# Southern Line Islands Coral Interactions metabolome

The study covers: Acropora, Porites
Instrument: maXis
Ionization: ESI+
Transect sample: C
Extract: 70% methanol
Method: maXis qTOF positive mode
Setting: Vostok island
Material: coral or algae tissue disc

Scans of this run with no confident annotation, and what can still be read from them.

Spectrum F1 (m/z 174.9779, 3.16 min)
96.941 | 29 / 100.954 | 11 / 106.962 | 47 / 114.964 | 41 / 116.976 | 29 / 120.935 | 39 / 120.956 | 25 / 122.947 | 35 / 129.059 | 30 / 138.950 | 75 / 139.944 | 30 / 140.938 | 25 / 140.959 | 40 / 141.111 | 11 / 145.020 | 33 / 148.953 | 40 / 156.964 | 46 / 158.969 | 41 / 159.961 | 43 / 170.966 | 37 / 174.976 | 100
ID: Likely inorganic or metal-containing ion. This scan alone may not settle the call.

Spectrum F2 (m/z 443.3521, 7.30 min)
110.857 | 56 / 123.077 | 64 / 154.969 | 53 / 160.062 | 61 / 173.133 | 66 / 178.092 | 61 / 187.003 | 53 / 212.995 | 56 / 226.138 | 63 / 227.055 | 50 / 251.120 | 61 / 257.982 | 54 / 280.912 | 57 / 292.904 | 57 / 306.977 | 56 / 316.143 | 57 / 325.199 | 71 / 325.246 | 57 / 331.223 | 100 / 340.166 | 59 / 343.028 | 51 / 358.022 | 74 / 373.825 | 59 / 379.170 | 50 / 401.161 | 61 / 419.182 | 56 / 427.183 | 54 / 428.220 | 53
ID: Tentative composition C29H47O3+. This scan alone may not settle the call. Some main peaks are unassigned, so the spectrum may be mixed.

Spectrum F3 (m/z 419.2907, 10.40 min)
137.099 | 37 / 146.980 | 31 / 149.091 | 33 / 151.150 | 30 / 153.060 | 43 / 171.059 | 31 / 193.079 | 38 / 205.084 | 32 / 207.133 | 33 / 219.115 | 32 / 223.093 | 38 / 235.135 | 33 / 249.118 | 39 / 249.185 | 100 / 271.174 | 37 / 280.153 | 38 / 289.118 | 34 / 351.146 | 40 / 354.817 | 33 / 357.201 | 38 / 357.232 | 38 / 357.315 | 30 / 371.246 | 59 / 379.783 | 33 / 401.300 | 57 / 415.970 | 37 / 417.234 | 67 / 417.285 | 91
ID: Tentative composition C24H39N2O4+. Some main peaks are unassigned, so the spectrum may be mixed.

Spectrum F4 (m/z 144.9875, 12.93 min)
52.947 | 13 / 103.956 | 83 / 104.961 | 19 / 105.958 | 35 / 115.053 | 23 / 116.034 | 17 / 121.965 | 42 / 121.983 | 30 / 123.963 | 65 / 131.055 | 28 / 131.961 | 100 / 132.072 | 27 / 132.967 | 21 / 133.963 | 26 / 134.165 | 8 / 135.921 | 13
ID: Likely inorganic or metal-containing ion.
